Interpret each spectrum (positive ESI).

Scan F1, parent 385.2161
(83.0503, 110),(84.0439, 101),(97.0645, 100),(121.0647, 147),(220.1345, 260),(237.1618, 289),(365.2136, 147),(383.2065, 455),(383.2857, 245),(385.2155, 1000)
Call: Tentative composition C22H29N2O4+. A better scan would help confirm this. RT 3.6 min.

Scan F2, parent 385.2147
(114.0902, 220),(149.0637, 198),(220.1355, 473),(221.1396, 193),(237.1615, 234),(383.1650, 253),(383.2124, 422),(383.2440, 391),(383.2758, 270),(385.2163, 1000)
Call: The ion is C22H29N2O4+. A better scan would help confirm this. RT 3.6 min.

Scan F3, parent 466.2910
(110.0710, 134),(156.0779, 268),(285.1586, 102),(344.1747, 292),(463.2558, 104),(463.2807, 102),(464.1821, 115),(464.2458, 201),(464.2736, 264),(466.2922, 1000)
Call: Unassigned. RT 3.6 min.

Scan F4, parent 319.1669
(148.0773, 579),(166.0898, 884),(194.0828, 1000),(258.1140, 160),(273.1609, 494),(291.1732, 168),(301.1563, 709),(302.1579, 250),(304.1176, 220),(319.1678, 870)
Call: Ion C17H23N2O4+, likely [M+H]+ of C17H22N2O4; structure open. A better scan would help confirm this. Estimated probability 0.79. RT 3.6 min.
Structure candidates for C17H22N2O4 [M+H]+, most likely first: CCc1c(Cc2[nH]c(C(=O)O)c(C)c2CC)[nH]c(C(=O)O)c1C 0.11; not listed 0.89
Fragment ions: 319.1678: C17H23N2O4+ (precursor); 301.1563: C17H21N2O3+ loss of H2O; 291.1732: C16H23N2O3+ loss of CO; 273.1609: C16H21N2O2+ loss of CH2O2; 258.1140: C15H16NO3+ loss of C2H7NO; 194.0828: C10H12NO3+ loss of C7H11NO; 148.0773: C9H10NO+ loss of C8H13NO3

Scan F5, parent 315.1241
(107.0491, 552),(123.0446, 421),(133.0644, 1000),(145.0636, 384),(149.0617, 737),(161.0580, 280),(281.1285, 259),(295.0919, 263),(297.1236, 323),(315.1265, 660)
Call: Unassigned. RT 3.6 min.

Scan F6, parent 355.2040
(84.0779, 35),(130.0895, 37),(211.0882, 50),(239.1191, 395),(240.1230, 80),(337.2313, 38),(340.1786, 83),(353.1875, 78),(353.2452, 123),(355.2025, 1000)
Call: Tentative composition C21H27N2O3+. A better scan would help confirm this. Estimated probability 0.72. RT 3.7 min.
Fragment ions: 355.2025: C21H27N2O3+ (precursor); 239.1191: C15H15N2O+ loss of C6H12O2; 211.0882: C13H11N2O+ loss of C8H16O2

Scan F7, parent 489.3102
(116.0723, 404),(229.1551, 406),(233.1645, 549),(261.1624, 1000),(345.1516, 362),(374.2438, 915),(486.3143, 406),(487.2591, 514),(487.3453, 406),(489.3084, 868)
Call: Tentative composition C26H41N4O5+. Estimated probability 0.58. RT 3.7 min.
Fragment ions: 489.3084: C26H41N4O5+ (precursor); 374.2438: C21H32N3O3+ loss of C5H9NO2; 233.1645: C14H21N2O+; 229.1551: C11H21N2O3+

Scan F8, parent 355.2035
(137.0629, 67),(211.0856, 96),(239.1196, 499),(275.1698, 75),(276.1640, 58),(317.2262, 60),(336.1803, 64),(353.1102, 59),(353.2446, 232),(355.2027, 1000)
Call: Tentative composition C21H27N2O3+. A better scan would help confirm this. RT 3.7 min.

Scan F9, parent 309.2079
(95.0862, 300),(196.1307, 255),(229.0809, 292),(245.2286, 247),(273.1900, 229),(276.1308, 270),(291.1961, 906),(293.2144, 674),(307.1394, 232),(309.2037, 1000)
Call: Precursor loses H2O to 291.1961. Low-mass fragments fit 95.0862 C7H11+. RT 3.7 min.

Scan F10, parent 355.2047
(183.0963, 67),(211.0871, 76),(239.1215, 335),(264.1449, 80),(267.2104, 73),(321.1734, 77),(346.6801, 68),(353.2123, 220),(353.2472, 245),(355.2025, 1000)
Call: Tentative composition C21H27N2O3+. A better scan would help confirm this. RT 3.7 min.

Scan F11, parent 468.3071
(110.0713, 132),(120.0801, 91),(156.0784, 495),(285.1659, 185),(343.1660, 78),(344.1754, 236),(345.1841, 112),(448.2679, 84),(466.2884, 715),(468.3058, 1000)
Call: Tentative composition C24H42N3O6+. A better scan would help confirm this. RT 3.7 min.

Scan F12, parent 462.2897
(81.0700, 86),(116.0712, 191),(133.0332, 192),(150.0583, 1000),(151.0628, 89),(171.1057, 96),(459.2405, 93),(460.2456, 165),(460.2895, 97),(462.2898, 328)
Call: Low-mass fragments fit 116.0712 C5H10NO2+, 81.0700 C6H9+. RT 3.7 min.

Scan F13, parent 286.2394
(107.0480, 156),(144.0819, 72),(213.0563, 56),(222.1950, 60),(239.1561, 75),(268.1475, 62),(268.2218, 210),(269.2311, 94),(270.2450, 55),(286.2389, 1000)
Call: Tentative composition C16H32NO3+. A better scan would help confirm this. RT 3.7 min.

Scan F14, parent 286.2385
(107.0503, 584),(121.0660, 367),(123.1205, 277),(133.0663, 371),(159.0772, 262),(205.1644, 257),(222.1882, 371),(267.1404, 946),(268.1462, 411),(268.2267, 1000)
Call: Precursor loses H2O to 268.2267. RT 3.7 min.

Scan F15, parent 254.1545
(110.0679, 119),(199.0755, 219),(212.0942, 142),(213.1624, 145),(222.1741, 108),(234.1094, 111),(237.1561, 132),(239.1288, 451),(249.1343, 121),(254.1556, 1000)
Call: Ion C17H20NO+, likely [M+H]+ of C17H19NO; structure open. RT 3.8 min.

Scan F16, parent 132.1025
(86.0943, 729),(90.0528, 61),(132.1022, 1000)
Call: Tentative composition C6H14NO2+. A better scan would help confirm this. RT 3.8 min.

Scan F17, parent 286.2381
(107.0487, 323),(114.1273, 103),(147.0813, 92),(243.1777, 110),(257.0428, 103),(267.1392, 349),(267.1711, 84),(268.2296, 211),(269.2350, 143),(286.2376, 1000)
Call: Tentative composition C16H32NO3+. RT 3.8 min.

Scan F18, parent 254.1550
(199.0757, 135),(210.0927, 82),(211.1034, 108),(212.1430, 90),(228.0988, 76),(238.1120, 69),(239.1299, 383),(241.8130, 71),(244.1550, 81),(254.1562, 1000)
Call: Tentative composition C17H20NO+. RT 3.8 min.

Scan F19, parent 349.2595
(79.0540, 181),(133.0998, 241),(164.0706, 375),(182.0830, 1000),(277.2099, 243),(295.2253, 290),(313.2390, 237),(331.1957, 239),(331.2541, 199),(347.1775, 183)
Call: Tentative composition C18H37O6+. A better scan would help confirm this. Much of the strong signal is not assigned to this ion. RT 3.8 min.

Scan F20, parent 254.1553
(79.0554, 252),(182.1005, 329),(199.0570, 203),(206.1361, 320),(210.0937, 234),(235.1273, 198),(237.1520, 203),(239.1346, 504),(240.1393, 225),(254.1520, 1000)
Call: Low-mass fragments fit 79.0554 C6H7+. RT 3.8 min.

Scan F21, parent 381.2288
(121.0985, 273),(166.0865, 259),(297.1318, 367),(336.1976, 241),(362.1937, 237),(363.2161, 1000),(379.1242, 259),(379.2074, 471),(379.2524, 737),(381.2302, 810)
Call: The ion is C21H33O6+. A better scan would help confirm this. Much of the strong signal is not assigned to this ion. RT 3.8 min.

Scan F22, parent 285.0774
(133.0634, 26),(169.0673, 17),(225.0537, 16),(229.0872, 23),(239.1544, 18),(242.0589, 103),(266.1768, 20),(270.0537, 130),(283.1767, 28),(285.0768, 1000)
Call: Ion C16H13O5+, likely [M+H]+ of C16H12O5; structure open. Class: Flavonoids. Estimated probability 0.87. RT 3.8 min.
Structure candidates for C16H12O5 [M+H]+, most likely first: Glycitein, COc1cc2c(=O)c(-c3ccc(O)cc3)coc2cc1O 0.10; biochanin A, COc1ccc(-c2coc3cc(O)cc(O)c3c2=O)cc1 0.04; Prunetin, COc1cc(O)c2c(=O)c(-c3ccc(O)cc3)coc2c1 0.03; 6-hydroxy-2-(4-hydroxy-3-methoxyphenyl)-4H-chromen-4-one, COc1cc(-c2cc(=O)c3cc(O)ccc3o2)ccc1O 0.03; not listed 0.80
Fragment ions: 285.0768: C16H13O5+ (precursor); 229.0872: C14H13O3+ loss of C2O2; 225.0537: C14H9O3+ loss of C2H4O2

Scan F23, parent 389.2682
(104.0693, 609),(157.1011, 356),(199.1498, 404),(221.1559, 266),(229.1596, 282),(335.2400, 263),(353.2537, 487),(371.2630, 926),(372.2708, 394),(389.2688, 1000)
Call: Tentative composition C24H37O4+. RT 3.8 min.

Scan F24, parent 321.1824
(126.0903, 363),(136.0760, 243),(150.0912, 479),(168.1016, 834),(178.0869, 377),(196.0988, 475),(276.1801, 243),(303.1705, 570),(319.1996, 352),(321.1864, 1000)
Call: Precursor loses H2O to 303.1705. Ranked ion formulas (unconfirmed): C17H25N2O4+ (score 0.44, explains 57%). RT 3.8 min.

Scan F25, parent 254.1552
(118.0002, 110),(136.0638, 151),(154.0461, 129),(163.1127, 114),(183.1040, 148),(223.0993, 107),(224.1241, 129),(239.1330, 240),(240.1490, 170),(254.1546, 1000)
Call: Tentative composition C17H20NO+. A better scan would help confirm this. RT 3.8 min.

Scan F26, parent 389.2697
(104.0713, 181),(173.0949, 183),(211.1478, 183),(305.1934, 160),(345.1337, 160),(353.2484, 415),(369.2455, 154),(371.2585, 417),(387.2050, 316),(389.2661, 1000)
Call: Precursor loses H2O to 371.2585, 2 H2O to 353.2484. Low-mass fragments fit 104.0713 C4H10NO2+. RT 3.9 min.

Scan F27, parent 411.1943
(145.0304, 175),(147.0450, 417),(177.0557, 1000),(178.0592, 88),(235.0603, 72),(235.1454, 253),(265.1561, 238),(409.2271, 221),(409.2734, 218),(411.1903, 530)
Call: Tentative composition C23H27N2O5+. Estimated probability 0.56. RT 3.9 min.
Structure candidates for C23H26N2O5 [M+H]+, most likely first: COc1cc(C=CC(=O)NCCCCNC(=O)C=Cc2ccc(O)cc2)ccc1O 0.38; not listed 0.62
Fragment ions: 411.1903: C23H27N2O5+ (precursor); 265.1561: C14H21N2O3+ loss of C9H6O2; 235.1454: C13H19N2O2+ loss of C10H8O3; 235.0603: C12H11O5+ loss of C11H16N2; 177.0557: C10H9O3+; 147.0450: C9H7O2+

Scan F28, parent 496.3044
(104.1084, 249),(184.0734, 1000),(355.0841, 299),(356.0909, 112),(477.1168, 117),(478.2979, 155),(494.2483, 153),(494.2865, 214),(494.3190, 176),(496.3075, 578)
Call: Tentatively the lipid PC 15:0 (C23H46NO8P, [M+H]+). Estimated probability 0.58. RT 3.9 min.
Fragment ions: 496.3075: C23H47NO8P+ (precursor); 478.2979: C23H45NO7P+ loss of H2O; 184.0734: C5H15NO4P+; 104.1084: C5H14NO+

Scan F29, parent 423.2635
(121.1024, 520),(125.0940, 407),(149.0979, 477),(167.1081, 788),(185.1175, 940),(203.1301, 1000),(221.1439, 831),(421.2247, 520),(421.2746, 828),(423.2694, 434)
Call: Low-mass fragments fit 121.1024 C9H13+. RT 3.9 min.

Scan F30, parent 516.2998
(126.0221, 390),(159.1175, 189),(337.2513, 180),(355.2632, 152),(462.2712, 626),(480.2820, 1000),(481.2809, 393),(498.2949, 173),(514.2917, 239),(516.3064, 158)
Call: [M+H]+ of C26H45NO7S; best candidate, uncertain: taurohyocholic acid, CC(CCC(=O)NCCS(=O)(=O)O)C1CCC2C3C(O)C(O)C4CC(O)CCC4(C)C3CCC12C. Class: Steroids and steroid derivatives. Estimated probability 0.52. RT 3.9 min.
Structure candidates for C26H45NO7S [M+H]+, most likely first: taurohyocholic acid, CC(CCC(=O)NCCS(=O)(=O)O)C1CCC2C3C(O)C(O)C4CC(O)CCC4(C)C3CCC12C 0.52; CC(CCC(=O)NCCS(=O)(=O)O)C1CCC2C3CC(O)C4CC(O)CCC4(C)C3CC(O)C12C 0.07; CC(CCC(=O)NCCS(=O)(=O)O)C1CCC2C3(O)CCC4CC(O)CCC4(C)C3CC(O)C12C 0.05; not listed 0.36
Fragment ions: 480.2820: C26H42NO5S+ loss of 2 H2O; 462.2712: C26H40NO4S+ loss of 3 H2O; 355.2632: C24H35O2+ loss of C2H11NO5S; 337.2513: C24H33O+ loss of C2H13NO6S; 159.1175: C12H15+; 126.0221: C2H8NO3S+

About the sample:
Sample origin: Mus musculus
MS platform: maXis
Study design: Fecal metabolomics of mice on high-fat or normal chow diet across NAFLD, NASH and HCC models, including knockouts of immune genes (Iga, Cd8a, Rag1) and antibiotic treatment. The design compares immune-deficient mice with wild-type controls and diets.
Run details: treatment: normal chow diet; genotype: Cd8a knockout; strain: C57Bl/6; material: feces; antibiotics: none; time: 6 months; health: NASH, CD8KO; method: reverse phase C18, ESI positive, maXis Impact HD; extract: ethanol-water (9:1)
Study: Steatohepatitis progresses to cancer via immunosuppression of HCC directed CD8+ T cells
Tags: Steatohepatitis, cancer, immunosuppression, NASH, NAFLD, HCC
